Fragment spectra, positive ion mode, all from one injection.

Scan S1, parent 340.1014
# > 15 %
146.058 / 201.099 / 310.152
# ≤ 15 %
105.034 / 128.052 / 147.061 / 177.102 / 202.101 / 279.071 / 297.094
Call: Losses from the precursor: HNCO to 297.094. No confident formula. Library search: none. It comes off at 1.5 min.

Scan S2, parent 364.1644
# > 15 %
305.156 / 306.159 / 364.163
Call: Tentative composition C21H22N3O3+. It comes off at 2.5 min.

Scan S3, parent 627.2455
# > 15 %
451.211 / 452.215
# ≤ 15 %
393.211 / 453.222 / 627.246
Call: Losses from the precursor: C6H8O6 to 451.211. Formula candidates: C33H39O12+ (score 0.12, explains 94%). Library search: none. It comes off at 2.9 min.

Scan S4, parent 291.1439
# > 15 %
114.066 [C4H8N3O+] / 138.065 [C6H8N3O+] / 155.091 [C6H11N4O+] / 273.129
# ≤ 15 %
126.067 / 136.073 [C3H10N3O3+] / 137.080 [C6H9N4+] / 139.068 / 163.046 / 275.133
Call: Tentative composition C14H19N4O3+. It comes off at 3.3 min.

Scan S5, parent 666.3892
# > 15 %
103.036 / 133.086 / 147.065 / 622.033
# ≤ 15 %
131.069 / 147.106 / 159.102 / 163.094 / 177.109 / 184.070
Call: No confident formula. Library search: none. It comes off at 3.4 min.

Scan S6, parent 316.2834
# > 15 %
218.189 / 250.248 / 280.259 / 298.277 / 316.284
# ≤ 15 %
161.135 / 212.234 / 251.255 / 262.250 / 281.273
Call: Tentative composition C18H38NO3+. It comes off at 4.9 min.

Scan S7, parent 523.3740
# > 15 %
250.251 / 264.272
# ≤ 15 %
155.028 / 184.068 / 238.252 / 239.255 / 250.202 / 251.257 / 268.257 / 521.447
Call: Formula candidates: C29H51N2O6+ (score 0.10, explains 61%). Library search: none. It comes off at 9.3 min.

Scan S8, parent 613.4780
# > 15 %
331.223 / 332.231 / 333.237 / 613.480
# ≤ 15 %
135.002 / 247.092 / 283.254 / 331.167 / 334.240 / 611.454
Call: Formula candidates: C34H65N2O7+ (score 0.19, explains 79%). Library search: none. It comes off at 9.8 min.

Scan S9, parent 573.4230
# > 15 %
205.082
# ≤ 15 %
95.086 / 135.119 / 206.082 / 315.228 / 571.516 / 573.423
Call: Formula candidates: C34H57N2O5+ (score 0.17, explains 74%). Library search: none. It comes off at 10.3 min.

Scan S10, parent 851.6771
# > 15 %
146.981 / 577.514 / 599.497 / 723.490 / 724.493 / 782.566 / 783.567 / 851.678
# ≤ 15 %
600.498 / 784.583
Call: Tentative composition C50H93NO7P+. What was isolated is the M+1 isotope of that ion. It comes off at 10.9 min.

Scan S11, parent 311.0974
# > 15 %
279.074 [C14H10F3N2O+ (loss of CH4O)] / 311.097 [precursor]
# ≤ 15 %
192.910 / 210.076 / 210.923 / 241.055 / 257.072 / 259.066 / 264.050 / 280.075
Call: [M+H]+ of C15H13F3N2O2; best candidate, uncertain: COC(=O)c1cccnc1Nc1cccc(C(F)(F)F)c1C. It comes off at 12.4 min.
Possible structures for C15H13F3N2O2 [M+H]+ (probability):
  COC(=O)c1cccnc1Nc1cccc(C(F)(F)F)c1C: 0.53
  something else: 0.47

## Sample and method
Source given for the study: animalia
Acquired on: maXis
Preparation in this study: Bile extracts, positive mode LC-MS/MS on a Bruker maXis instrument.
Method: positive mode LC-MS/MS, maXis
Material: bile
Dataset: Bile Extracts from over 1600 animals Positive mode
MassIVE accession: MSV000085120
